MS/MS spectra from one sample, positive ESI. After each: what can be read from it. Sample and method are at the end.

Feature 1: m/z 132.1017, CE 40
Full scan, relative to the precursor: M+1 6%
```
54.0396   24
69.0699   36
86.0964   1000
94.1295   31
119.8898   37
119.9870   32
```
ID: [M+H]+ of C6H13NO2; a weak lead is Leucine, CC(C)CC(N)C(=O)O or something close to it. Likely class: Carboxylic acids and derivatives. Confidence 0.52. Observed at 1533 s.
Structure candidates for C6H13NO2 [M+H]+, most likely first: 0.52 Leucine, CC(C)CC(N)C(=O)O; 0.10 Norleucine, CCCCC(N)C(=O)O; 0.38 not listed
Assigned peaks: 86.0964 C5H12N+

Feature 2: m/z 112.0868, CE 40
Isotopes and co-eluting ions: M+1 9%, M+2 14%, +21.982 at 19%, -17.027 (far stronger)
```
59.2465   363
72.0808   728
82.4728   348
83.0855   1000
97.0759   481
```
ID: Likely formula C5H9N3 ([M+H]+, ion C5H10N3+). Much of the strong signal is not assigned to this ion. Observed at 1537 s.

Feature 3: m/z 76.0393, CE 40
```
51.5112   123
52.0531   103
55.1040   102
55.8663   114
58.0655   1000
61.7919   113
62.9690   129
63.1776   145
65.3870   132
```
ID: Best ion formula, uncertain: C2H6NO2+. Much of the strong signal is not assigned to this ion. The spectrum may be mixed. Observed at 1538 s.

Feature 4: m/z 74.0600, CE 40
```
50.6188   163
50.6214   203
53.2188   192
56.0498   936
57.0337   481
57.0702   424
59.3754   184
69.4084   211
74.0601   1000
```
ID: Tentatively Aminoacetone, CC(=O)CN (C3H7NO, [M+H]+). Confidence 0.51. The spectrum may be mixed. Observed at 1537 s.
Structure candidates for C3H7NO [M+H]+, most likely first: 0.51 Aminoacetone, CC(=O)CN; 0.49 not listed
Assigned peaks: 74.0601 C3H8NO+ precursor; 57.0337 C3H5O+; 56.0498 C3H6N+

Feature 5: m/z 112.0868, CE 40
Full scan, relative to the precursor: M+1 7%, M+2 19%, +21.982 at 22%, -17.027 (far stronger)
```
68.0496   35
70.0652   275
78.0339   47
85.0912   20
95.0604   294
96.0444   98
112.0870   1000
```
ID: Likely formula C5H9N3 ([M+H]+, ion C5H10N3+). Confidence 0.73. Observed at 1535 s.
Structure candidates for C5H9N3 [M+H]+, most likely first: 0.17 2,5-dihydropyrrole-1-carboximidamide, N=C(N)N1CC=CC1; 0.06 5-imino-3,4-dihydro-2H-pyridin-6-amine, N=C1CCCN=C1N; 0.77 not listed
Assigned peaks: 112.0870 C5H10N3+ precursor; 95.0604 C5H7N2+; 70.0652 C4H8N+; 68.0496 C4H6N+

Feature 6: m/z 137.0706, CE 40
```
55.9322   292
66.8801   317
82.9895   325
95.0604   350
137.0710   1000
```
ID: The ion is C7H9N2O+. The spectrum may be mixed. Observed at 1545 s.

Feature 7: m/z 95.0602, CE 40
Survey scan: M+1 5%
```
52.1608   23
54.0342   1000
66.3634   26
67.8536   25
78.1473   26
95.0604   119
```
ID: The ion is C5H7N2+. A better scan would help confirm this. Confidence 0.97. Observed at 1544 s.
Assigned peaks: 95.0604 C5H7N2+ precursor; 54.0342 C3H4N+

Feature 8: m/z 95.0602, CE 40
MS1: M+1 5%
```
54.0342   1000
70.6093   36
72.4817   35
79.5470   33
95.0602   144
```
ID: The ion is C5H7N2+. A better scan would help confirm this. Confidence 0.98. Observed at 1534 s.
Assigned peaks: 95.0602 C5H7N2+ precursor; 54.0342 C3H4N+

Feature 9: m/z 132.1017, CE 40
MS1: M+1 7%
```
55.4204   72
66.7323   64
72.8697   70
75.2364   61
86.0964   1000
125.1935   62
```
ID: Likely formula C6H13NO2 ([M+H]+, ion C6H14NO2+). Likely class: Carboxylic acids and derivatives. A better scan would help confirm this. Confidence 0.77. Observed at 1544 s.
Structure candidates for C6H13NO2 [M+H]+, most likely first: 0.32 Leucine, CC(C)CC(N)C(=O)O; 0.07 Isoleucine, CCC(C)C(N)C(=O)O; 0.61 not listed
Assigned peaks: 86.0964 C5H12N+

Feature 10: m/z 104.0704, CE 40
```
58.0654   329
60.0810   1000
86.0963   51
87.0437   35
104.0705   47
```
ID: Likely formula C4H9NO2 ([M+H]+, ion C4H10NO2+). Confidence 0.74. The spectrum may be mixed. Observed at 1543 s.
Assigned peaks: 104.0705 C4H10NO2+ precursor; 60.0810 C3H10N+; 58.0654 C3H8N+

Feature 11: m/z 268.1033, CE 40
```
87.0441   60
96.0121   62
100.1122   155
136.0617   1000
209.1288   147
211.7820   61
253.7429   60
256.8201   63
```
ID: Likely formula C10H13N5O4 ([M+H]+, ion C10H14N5O4+). Confidence 0.74. Observed at 1545 s.
Structure candidates for C10H13N5O4 [M+H]+, most likely first: 0.21 Adenosine, Nc1ncnc2c1ncn2C1OC(CO)C(O)C1O; 0.04 2-(hydroxymethyl)-5-(2-imino-1H-purin-9-yl)oxolane-3,4-diol, N=c1nc2c(c[nH]1)ncn2C1OC(CO)C(O)C1O; 0.75 not listed
Assigned peaks: 136.0617 C5H6N5+; 87.0441 C4H7O2+

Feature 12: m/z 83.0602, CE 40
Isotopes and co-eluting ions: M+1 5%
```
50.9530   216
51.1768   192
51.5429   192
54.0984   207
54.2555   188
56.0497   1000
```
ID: Likely formula C4H6N2 ([M+H]+, ion C4H7N2+). Confidence 0.75. Observed at 1546 s.
Structure candidates for C4H6N2 [M+H]+, most likely first: 0.14 Fomepizole, Cc1cn[nH]c1; 0.04 2-(aziridin-1-yl)acetonitrile, N#CCN1CC1; 0.03 4-methylimidazole, Cc1cnc[nH]1; 0.03 2-aminobut-3-enenitrile, C=CC(N)C#N; 0.76 not listed
Assigned peaks: 56.0497 C3H6N+

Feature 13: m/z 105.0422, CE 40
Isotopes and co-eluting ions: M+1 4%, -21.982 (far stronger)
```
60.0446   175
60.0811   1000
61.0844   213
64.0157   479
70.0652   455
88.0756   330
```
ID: The ion is C4H6N2Na+. Another ion of the same compound would help confirm this. Observed at 1543 s.

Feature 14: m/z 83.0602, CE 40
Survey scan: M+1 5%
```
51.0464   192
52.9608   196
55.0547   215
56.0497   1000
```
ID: Likely formula C4H6N2 ([M+H]+, ion C4H7N2+). Confidence 0.78. Observed at 1535 s.
Structure candidates for C4H6N2 [M+H]+, most likely first: 0.18 Fomepizole, Cc1cn[nH]c1; 0.06 1-Methylimidazole, Cn1ccnc1; 0.05 4-methylimidazole, Cc1cnc[nH]1; 0.71 not listed
Assigned peaks: 56.0497 C3H6N+

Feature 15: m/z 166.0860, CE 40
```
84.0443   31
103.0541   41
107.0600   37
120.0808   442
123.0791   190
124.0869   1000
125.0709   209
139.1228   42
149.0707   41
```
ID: Likely Phenylalanine, NC(Cc1ccccc1)C(=O)O (C9H11NO2, [M+H]+). The spectrum may be mixed. Observed at 1548 s.

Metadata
Sample origin: Mus musculus
Acquired on: Thermo Q Exactive Orbitrap
Material: T cells
Extract: 80% methanol
This injection: chromatography: HILIC; XBridge Amide (100 x 4.6mm,3.5um)
